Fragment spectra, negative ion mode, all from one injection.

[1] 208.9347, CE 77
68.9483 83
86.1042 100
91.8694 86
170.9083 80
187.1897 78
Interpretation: Tentative composition C2H6ClO5S2-. Another ion of the same compound would help confirm this. Some main peaks are unassigned, so the spectrum may be mixed. Elutes at 13.7 min.

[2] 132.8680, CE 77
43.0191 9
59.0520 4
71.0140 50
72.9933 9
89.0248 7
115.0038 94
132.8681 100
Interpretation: Unassigned. The spectrum may be mixed. Elutes at 13.7 min.

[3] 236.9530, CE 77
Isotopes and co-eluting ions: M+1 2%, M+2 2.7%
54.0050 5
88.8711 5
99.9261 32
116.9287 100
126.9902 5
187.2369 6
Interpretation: Likely inorganic or metal-containing ion. (p = 0.80). Elutes at 13.8 min.

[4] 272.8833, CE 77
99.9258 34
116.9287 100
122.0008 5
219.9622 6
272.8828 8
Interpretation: Likely inorganic or metal-containing ion. (p = 0.65). Elutes at 13.8 min.

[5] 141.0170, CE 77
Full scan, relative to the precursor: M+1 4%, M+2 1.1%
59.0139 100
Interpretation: Tentative composition C4H6NaO4-. Another ion of the same compound would help confirm this. (p = 0.83). Elutes at 13.8 min.
Annotated peaks: 59.0139 = C2H3O2-

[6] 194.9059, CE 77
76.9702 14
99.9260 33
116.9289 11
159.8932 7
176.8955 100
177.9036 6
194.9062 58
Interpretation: Likely inorganic or metal-containing ion. (p = 0.80). Elutes at 13.8 min.

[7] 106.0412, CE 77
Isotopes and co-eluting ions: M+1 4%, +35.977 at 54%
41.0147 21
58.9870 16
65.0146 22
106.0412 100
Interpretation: Ion C5H4N3-, likely [M-H]- of C5H5N3; structure open. (p = 0.89). Elutes at 13.8 min.
Annotated peaks: 106.0412 = precursor; 65.0146 = C3HN2-

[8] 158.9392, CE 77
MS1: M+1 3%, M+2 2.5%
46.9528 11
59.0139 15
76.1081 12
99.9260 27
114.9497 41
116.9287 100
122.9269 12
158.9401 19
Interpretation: Likely metal adduct ion. (p = 0.82). Elutes at 13.8 min.

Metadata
Species: Escherichia coli
Instrument: Thermo Orbitrap Exploris 240
Material: bacterial cell pellet
Strain: clinical isolate
Time: 4 h
Treatment: untreated growth control
Project: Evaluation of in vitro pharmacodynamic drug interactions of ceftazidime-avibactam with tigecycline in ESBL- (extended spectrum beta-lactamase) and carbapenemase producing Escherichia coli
